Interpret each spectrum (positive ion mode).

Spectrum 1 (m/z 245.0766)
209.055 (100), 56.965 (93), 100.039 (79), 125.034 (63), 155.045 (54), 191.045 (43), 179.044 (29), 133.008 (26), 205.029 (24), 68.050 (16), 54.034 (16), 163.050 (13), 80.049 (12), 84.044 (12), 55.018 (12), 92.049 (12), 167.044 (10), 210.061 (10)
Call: [M+H]+ of C9H12N2O6; best candidate, uncertain: Pseudouridine, O=c1[nH]cc(C2OC(CO)C(O)C2O)c(=O)[nH]1. Eluted at 90 s.
Structure candidates for C9H12N2O6 [M+H]+, most likely first: Pseudouridine, O=c1[nH]cc(C2OC(CO)C(O)C2O)c(=O)[nH]1: 0.66; O=c1[nH]c(=O)c(C2NC(CO)C(O)C2O)co1: 0.07; 5-(3,4,5-trihydroxyoxan-2-yl)-1H-pyrimidine-2,4-dione, O=c1[nH]cc(C2OCC(O)C(O)C2O)c(=O)[nH]1: 0.07; O=c1[nH]cc(C2(O)CC(O)C(CO)O2)c(=O)[nH]1: 0.04; none of these: 0.16
Fragment ions: 54.034: C3H4N+; 55.018: C3H3O+; 68.050: C4H6N+; 80.049: C5H6N+; 84.044: C4H6NO+; 92.049: C6H6N+; 100.039: C4H6NO2+; 125.034: C5H5N2O2+; 155.045: C6H7N2O3+; 163.050: C8H7N2O2+; 167.044: C7H7N2O3+; 179.044: C8H7N2O3+; 191.045: C9H7N2O3+; 209.055: C9H9N2O4+

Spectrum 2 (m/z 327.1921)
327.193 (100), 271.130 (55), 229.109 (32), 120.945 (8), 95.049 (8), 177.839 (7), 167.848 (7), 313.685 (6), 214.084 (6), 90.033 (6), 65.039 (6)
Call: Mass differences fit C4H8 to 271.130. Fragments with one fitting formula: 95.049 C6H7O+, 65.039 C5H5+. No confident formula. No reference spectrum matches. Eluted at 509 s.

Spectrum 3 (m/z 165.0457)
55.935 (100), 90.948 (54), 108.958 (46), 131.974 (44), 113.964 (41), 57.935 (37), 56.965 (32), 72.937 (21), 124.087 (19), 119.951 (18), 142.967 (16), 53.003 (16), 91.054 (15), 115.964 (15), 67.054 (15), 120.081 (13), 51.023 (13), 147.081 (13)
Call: Fragments with one fitting formula: 91.054 C7H7+, 51.023 C4H3+. No confident formula. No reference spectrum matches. Eluted at 676 s.

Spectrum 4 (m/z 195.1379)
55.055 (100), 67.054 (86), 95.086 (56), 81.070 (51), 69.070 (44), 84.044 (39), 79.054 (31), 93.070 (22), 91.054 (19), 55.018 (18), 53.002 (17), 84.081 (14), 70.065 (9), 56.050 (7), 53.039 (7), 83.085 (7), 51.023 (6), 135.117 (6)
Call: Fragments with one fitting formula: 135.117 C10H15+, 95.086 C7H11+, 93.070 C7H9+, 91.054 C7H7+, 83.085 C6H11+, 81.070 C6H9+, 79.054 C6H7+, 69.070 C5H9+, 67.054 C5H7+, 55.055 C4H7+, 55.018 C3H3O+, 53.039 C4H5+, 51.023 C4H3+. Possible markers: 91.054 (benzyl or tropylium). No confident formula. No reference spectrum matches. Eluted at 816 s.

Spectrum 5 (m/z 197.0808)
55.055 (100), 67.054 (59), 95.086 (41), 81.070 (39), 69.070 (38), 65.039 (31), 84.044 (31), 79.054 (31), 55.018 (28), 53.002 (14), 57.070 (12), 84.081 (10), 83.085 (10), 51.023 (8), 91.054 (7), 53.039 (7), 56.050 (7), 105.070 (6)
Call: Mass differences fit C5H8O4 to 65.039. Fragments with one fitting formula: 105.070 C8H9+, 95.086 C7H11+, 91.054 C7H7+, 83.085 C6H11+, 81.070 C6H9+, 79.054 C6H7+, 69.070 C5H9+, 67.054 C5H7+, 65.039 C5H5+, 57.070 C4H9+, 56.050 C3H6N+, 55.055 C4H7+, 55.018 C3H3O+, 53.039 C4H5+, 51.023 C4H3+. No confident formula. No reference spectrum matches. Eluted at 448 s.

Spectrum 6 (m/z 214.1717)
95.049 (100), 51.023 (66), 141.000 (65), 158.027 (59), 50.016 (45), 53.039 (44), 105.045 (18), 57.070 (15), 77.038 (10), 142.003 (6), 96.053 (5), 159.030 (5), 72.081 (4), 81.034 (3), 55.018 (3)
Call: No confident formula. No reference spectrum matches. Eluted at 806 s.

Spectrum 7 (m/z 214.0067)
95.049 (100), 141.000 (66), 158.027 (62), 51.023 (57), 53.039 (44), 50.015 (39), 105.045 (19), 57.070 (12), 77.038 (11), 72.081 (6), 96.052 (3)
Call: No confident formula. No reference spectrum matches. Eluted at 807 s.

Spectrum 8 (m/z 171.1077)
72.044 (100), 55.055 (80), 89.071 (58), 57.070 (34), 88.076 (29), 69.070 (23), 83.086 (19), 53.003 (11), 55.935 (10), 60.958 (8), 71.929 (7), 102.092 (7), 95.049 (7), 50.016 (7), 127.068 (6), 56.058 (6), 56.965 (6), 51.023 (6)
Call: No confident formula. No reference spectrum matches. Eluted at 656 s.

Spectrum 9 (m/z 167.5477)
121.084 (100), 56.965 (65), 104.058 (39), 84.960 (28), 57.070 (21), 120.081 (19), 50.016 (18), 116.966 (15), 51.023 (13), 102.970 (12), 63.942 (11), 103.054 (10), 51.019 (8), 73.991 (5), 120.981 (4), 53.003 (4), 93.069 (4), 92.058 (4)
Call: Likely inorganic or metal-containing ion. This scan alone may not settle the call. Eluted at 192 s.

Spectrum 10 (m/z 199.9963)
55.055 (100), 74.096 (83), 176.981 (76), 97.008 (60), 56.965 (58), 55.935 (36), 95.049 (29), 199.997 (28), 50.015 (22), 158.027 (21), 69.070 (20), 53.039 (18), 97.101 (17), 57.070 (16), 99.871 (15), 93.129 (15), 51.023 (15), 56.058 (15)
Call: No confident formula. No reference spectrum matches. Eluted at 209 s.

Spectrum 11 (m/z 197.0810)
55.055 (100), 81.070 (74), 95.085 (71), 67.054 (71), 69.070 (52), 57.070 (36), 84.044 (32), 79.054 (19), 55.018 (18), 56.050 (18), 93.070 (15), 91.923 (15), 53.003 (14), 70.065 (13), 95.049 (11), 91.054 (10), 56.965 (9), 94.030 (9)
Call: Fragments with one fitting formula: 95.085 C7H11+, 95.049 C6H7O+, 93.070 C7H9+, 91.054 C7H7+, 81.070 C6H9+, 79.054 C6H7+, 69.070 C5H9+, 67.054 C5H7+, 57.070 C4H9+, 56.050 C3H6N+, 55.055 C4H7+, 55.018 C3H3O+. No confident formula. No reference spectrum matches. Eluted at 478 s.

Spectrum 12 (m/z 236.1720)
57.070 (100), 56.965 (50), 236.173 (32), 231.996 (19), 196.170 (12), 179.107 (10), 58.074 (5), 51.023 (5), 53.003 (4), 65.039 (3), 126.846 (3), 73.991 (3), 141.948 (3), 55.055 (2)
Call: [M+H]+ of C15H22O2, probably 3,5-Ditert-butyl-4-hydroxybenzaldehyde, CC(C)(C)c1cc(C=O)cc(C(C)(C)C)c1O. The selected precursor is its M+1 isotope peak. Eluted at 754 s.

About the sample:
Sample origin: Homo sapiens
MS platform: Q Exactive
Study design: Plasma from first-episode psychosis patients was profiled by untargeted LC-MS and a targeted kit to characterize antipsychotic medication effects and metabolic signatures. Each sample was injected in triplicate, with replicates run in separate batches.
Material: plasma
Clinical group: first episode psychosis
Data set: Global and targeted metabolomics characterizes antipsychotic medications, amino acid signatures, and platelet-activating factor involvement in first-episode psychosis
